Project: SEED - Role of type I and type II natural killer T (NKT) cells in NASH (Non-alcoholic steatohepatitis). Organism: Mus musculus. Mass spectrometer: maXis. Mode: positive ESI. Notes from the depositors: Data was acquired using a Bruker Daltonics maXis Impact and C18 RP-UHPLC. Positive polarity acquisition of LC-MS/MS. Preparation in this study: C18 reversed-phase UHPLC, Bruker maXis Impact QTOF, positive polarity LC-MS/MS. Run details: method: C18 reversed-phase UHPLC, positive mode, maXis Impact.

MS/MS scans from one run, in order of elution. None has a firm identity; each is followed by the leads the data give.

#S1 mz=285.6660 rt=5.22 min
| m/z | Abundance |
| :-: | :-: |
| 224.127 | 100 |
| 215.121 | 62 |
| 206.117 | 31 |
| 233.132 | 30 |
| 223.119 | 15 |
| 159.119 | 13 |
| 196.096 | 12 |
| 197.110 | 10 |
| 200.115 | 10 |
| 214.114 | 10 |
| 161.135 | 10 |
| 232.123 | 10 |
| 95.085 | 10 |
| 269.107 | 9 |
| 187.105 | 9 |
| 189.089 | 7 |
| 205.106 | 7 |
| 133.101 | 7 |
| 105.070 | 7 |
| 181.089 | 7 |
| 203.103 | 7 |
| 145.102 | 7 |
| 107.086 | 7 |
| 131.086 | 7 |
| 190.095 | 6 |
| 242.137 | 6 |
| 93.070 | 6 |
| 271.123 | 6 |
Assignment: Unassigned.

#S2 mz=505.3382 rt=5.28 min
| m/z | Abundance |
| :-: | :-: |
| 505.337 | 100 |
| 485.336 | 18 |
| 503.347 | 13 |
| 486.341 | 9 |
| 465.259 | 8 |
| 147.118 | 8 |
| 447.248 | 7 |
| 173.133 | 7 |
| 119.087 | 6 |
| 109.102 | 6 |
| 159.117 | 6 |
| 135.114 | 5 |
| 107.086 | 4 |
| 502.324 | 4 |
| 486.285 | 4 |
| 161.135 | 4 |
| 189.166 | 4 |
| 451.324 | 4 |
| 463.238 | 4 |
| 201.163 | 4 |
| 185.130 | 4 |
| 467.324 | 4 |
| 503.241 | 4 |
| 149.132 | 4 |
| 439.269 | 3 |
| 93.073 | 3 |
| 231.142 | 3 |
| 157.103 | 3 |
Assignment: Fragments with one fitting formula: 173.133 C13H17+, 159.117 C12H15+, 147.118 C11H15+, 119.087 C9H11+, 109.102 C8H13+, 107.086 C8H11+.

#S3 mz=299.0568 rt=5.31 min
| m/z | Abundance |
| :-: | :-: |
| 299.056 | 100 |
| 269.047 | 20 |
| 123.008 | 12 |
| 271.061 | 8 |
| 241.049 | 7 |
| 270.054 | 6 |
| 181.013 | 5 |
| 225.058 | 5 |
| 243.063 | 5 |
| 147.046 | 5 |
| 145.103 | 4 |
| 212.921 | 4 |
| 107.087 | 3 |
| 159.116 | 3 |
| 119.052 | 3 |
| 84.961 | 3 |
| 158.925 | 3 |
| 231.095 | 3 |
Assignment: The ion is C16H11O6+. A better scan would help confirm this.

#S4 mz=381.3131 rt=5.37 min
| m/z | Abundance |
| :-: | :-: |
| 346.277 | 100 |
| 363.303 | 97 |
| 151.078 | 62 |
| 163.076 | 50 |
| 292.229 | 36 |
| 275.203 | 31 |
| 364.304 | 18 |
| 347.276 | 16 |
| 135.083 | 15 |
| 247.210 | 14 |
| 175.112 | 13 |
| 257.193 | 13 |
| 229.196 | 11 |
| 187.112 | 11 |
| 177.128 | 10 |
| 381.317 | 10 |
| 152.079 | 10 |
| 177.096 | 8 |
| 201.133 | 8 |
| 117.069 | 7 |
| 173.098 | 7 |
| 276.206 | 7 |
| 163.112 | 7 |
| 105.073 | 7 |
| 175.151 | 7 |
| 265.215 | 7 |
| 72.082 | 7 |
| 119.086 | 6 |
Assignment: Tentative composition C22H41N2O3+. (p = 0.55).
Peaks: 381.317 C22H41N2O3+ precursor | 363.303 C22H39N2O2+ | 346.277 C22H36NO2+ | 292.229 C18H30NO2+ | 187.112 C13H15O+ | 177.128 C12H17O+ | 175.112 C12H15O+ | 173.098 C12H13O+ | 163.112 C11H15O+ | 163.076 C10H11O2+ | 119.086 C9H11+ | 117.069 C9H9+ | 72.082 C4H10N+

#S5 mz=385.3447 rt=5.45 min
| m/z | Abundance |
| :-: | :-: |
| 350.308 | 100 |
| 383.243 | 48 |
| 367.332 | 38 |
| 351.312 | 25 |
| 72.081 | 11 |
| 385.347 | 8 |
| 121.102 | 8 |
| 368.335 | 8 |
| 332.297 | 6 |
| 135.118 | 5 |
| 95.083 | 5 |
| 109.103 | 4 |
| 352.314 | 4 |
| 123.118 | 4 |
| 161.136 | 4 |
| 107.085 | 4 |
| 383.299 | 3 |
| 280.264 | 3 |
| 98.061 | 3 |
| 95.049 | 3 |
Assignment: Tentative composition C22H45N2O3+. (p = 0.72).
Peaks: 385.347 C22H45N2O3+ precursor | 367.332 C22H43N2O2+ | 350.308 C22H40NO2+ | 332.297 C22H38NO+ | 135.118 C10H15+ | 123.118 C9H15+ | 121.102 C9H13+ | 72.081 C4H10N+

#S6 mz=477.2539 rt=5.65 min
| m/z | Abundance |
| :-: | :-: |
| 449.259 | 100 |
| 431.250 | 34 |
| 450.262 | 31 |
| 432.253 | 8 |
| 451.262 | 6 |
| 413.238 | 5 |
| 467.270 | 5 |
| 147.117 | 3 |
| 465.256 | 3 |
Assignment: Mass differences fit CO to 449.259, CH2O2 to 431.250.

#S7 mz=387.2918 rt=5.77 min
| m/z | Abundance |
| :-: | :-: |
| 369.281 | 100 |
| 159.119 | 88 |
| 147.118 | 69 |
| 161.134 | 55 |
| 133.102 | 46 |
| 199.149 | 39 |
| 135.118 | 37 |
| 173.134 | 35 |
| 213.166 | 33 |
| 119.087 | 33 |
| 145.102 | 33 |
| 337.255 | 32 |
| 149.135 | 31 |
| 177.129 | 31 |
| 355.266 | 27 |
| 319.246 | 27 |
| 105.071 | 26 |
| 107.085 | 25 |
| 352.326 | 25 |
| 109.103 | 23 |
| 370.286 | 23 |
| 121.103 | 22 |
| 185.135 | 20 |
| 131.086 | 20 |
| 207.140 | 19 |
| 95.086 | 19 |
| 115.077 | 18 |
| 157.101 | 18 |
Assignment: Likely COC(=O)CCC(C)C1CCC2C3C(O)C(O)C4CC(O)CCC4(C)C3CCC12C or a close isomer (C25H42O5, [M+H-2H2O]+). Class: Steroids and steroid derivatives. (p = 0.83).
Chance of each structure: 23% COC(=O)CCC(C)C1CCC2C3C(O)C(O)C4CC(O)CCC4(C)C3CCC12C as [M+H-2H2O]+ | 8% COC(=O)CCC(C)C1CCC2C3C(O)CC4(O)CC(O)CCC4(C)C3CCC12C as [M+H-2H2O]+ | 4% COC(=O)CCC(C)C1CCC2C3CC(=O)C4CC(O)CCC4(C)C3CCC12C as [M+H-H2O]+ | 65% other
Peaks: 369.281 C25H37O2+ | 355.266 C24H35O2+ | 337.255 C24H33O+ | 319.246 C24H31+ | 213.166 C16H21+ | 207.140 C13H19O2+ | 199.149 C15H19+ | 177.129 C12H17O+ | 173.134 C13H17+ | 161.134 C12H17+ | 157.101 C12H13+ | 147.118 C11H15+ | 145.102 C11H13+ | 135.118 C10H15+ | 133.102 C10H13+ | 131.086 C10H11+ | 121.103 C9H13+ | 119.087 C9H11+ | 115.077 C6H11O2+ | 109.103 C8H13+ | 107.085 C8H11+ | 105.071 C8H9+ | 95.086 C7H11+

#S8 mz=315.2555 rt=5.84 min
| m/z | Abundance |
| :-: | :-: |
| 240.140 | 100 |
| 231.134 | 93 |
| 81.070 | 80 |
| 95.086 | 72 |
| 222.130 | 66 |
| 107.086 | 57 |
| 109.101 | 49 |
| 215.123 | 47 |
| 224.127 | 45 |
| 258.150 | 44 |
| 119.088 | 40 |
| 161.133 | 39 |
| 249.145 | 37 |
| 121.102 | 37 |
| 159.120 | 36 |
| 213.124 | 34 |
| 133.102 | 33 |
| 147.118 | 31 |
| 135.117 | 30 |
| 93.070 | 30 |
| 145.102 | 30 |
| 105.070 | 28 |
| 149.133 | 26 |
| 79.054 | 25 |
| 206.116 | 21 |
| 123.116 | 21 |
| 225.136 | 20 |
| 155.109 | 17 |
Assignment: Tentative composition C18H35O4+. Some main peaks are unassigned, so the spectrum may be mixed.

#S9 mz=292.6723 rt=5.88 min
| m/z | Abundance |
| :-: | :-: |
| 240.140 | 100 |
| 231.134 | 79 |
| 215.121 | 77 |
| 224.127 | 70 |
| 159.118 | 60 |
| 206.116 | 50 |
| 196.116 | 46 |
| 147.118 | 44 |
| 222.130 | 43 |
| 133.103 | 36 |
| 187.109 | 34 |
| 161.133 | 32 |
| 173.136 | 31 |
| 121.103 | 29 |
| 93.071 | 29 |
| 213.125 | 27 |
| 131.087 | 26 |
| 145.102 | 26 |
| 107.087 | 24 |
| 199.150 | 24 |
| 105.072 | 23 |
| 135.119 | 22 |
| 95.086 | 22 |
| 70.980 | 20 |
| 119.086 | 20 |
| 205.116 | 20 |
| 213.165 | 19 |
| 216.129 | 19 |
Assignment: Unassigned.

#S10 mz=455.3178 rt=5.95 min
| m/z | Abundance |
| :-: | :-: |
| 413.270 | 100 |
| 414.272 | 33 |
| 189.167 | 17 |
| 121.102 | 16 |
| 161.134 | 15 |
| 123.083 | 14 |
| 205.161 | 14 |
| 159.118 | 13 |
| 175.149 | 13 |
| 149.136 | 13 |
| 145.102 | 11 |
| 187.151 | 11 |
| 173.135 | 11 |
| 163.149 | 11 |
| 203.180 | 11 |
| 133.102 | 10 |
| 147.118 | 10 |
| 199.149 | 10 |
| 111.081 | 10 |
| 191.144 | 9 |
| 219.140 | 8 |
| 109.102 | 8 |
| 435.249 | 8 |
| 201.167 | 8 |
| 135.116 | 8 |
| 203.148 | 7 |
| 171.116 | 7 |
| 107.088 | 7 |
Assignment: The ion is C29H43O4+. A better scan would help confirm this. (p = 0.93).
Peaks: 413.270 C26H37O4+ | 219.140 C14H19O2+ | 205.161 C14H21O+ | 203.180 C15H23+ | 199.149 C15H19+ | 191.144 C13H19O+ | 175.149 C13H19+ | 163.149 C12H19+ | 161.134 C12H17+ | 159.118 C12H15+ | 147.118 C11H15+ | 145.102 C11H13+ | 135.116 C10H15+ | 133.102 C10H13+ | 121.102 C9H13+ | 111.081 C7H11O+ | 109.102 C8H13+

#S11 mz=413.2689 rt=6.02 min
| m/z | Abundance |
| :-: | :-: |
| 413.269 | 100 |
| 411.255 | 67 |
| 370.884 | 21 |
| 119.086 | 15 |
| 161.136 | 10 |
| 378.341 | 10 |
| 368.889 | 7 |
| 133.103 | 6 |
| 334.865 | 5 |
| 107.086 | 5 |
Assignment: The ion is C24H38NaO4+.

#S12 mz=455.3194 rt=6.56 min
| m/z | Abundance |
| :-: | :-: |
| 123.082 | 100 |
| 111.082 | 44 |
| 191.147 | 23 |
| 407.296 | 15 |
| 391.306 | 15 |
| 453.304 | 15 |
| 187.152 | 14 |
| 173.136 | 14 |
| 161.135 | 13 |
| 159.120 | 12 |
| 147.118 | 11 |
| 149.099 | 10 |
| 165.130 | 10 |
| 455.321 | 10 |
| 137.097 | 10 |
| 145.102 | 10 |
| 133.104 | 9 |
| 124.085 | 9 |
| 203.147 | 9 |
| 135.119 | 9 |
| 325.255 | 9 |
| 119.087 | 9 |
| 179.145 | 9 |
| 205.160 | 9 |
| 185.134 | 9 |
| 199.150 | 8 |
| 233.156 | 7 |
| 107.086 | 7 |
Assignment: Fragments with one fitting formula: 147.118 C11H15+, 145.102 C11H13+, 137.097 C9H13O+, 123.082 C8H11O+, 119.087 C9H11+, 111.082 C7H11O+, 107.086 C8H11+.

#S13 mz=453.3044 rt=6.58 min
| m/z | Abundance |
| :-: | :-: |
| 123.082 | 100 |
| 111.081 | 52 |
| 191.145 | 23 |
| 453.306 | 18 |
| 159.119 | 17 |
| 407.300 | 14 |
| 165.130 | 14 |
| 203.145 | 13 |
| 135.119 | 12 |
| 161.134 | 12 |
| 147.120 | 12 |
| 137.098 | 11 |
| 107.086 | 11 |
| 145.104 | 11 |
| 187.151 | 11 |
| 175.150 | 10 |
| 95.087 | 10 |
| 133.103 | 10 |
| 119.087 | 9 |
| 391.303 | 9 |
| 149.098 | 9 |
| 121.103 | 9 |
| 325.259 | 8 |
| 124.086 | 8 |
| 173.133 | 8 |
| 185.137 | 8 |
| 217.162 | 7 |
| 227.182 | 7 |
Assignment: Ion C29H41O4+, likely [M+H]+ of C29H40O4; structure open. (p = 0.86).
Peaks: 453.306 C29H41O4+ precursor | 391.303 C28H39O+ | 227.182 C17H23+ | 203.145 C14H19O+ | 191.145 C13H19O+ | 175.150 C13H19+ | 173.133 C13H17+ | 161.134 C12H17+ | 149.098 C10H13O+ | 123.082 C8H11O+ | 121.103 C9H13+ | 119.087 C9H11+ | 111.081 C7H11O+ | 107.086 C8H11+

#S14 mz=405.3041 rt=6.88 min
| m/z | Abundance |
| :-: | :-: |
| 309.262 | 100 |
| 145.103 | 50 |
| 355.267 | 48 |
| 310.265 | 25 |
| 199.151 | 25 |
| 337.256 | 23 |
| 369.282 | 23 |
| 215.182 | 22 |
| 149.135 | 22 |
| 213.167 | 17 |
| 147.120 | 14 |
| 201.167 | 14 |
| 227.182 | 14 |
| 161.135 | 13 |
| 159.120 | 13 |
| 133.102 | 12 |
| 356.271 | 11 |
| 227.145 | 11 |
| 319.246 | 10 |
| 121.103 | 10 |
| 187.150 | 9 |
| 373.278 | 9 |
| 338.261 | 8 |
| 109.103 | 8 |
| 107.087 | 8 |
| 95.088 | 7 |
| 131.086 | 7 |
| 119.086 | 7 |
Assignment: [M+H]+ of C25H40O4; best candidate, uncertain: methyl (3alpha)-3-hydroxy-12-oxocholan-24-oate, COC(=O)CCC(C)C1CCC2C3CCC4CC(O)CCC4(C)C3CC(=O)C12C. Class: Steroids and steroid derivatives. A better scan would help confirm this. (p = 0.50).
Chance of each structure for C25H40O4 [M+H]+: 50% methyl (3alpha)-3-hydroxy-12-oxocholan-24-oate, COC(=O)CCC(C)C1CCC2C3CCC4CC(O)CCC4(C)C3CC(=O)C12C | 6% 7b-Hydroxy-3-oxo-5b-cholan-24-oate, COC(=O)CCC(C)C1CCC2C3C(O)CC4CC(=O)CCC4(C)C3CCC12C | 6% COC(=O)CCC(C)C1CCC2C3CCC4CCCCC4(C)C3C(O)C(=O)C12C | 3% COC1CCC2(C)C(CCC3C2CC(=O)C2(C)C(C(C)CCC(=O)O)CCC32)C1 | 35% other
Peaks: 373.278 C24H37O3+ | 369.282 C25H37O2+ | 355.267 C24H35O2+ | 337.256 C24H33O+ | 319.246 C24H31+ | 309.262 C23H33+ | 227.182 C17H23+ | 215.182 C16H23+ | 187.150 C14H19+ | 145.103 C11H13+ | 133.102 C10H13+ | 131.086 C10H11+ | 119.086 C9H11+ | 109.103 C8H13+ | 107.087 C8H11+

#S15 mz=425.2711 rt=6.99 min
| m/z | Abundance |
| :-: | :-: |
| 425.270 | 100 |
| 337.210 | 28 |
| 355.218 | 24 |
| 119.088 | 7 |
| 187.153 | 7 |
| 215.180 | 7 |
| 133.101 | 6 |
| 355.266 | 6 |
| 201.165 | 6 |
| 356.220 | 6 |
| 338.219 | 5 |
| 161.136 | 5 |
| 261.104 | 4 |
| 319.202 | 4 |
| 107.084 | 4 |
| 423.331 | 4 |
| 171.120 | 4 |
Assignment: Tentative composition C25H38NaO4+. A better scan would help confirm this.

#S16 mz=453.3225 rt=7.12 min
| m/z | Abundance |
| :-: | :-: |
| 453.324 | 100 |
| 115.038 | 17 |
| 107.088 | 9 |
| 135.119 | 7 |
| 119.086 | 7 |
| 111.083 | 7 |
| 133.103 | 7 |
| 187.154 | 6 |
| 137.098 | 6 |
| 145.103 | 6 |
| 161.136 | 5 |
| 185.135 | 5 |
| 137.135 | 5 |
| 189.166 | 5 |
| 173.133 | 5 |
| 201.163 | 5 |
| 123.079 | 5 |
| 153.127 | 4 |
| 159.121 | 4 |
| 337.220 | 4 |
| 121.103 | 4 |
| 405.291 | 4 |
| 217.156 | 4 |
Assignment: Tentative composition C24H46NaO6+. A better scan would help confirm this.

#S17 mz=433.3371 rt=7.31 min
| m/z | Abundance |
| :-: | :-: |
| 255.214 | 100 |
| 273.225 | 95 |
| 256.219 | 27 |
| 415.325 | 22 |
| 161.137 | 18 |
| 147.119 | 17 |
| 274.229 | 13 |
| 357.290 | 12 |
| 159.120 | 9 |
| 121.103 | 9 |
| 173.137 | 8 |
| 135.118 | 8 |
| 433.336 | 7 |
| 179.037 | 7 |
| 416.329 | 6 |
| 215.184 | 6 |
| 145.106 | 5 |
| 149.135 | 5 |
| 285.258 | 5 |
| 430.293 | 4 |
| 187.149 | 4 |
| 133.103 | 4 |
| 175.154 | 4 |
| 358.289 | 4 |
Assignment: Tentative formulas, best first: C24H49O4S+ (score 0.40, explains 69%). Mass differences fit H2O to 415.325. Fragments with one fitting formula: 135.118 C10H15+, 121.103 C9H13+.

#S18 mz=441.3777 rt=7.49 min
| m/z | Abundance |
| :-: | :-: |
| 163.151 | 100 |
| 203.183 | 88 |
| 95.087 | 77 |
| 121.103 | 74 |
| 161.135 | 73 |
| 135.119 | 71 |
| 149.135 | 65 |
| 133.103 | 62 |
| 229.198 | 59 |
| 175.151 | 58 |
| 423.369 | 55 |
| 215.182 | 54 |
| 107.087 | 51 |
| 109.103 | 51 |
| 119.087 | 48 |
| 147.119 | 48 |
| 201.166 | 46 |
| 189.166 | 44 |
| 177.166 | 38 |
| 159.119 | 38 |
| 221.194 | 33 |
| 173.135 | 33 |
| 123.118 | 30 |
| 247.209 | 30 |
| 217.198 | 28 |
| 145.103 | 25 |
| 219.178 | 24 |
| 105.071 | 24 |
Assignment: Tentative composition C30H49O2+. A better scan would help confirm this. Some main peaks are unassigned, so the spectrum may be mixed.

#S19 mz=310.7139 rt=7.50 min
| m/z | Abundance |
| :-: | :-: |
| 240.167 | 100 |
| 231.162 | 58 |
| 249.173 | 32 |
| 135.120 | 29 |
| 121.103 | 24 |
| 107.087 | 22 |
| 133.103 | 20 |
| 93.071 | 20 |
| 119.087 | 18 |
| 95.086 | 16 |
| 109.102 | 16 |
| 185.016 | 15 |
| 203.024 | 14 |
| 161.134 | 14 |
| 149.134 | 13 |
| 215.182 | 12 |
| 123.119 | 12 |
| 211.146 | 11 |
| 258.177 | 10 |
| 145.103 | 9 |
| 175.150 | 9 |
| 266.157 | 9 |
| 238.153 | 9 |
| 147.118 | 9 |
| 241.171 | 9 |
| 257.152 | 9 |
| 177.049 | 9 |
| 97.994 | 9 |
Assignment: Fragments with one fitting formula: 109.102 C8H13+, 95.086 C7H11+, 93.071 C7H9+.
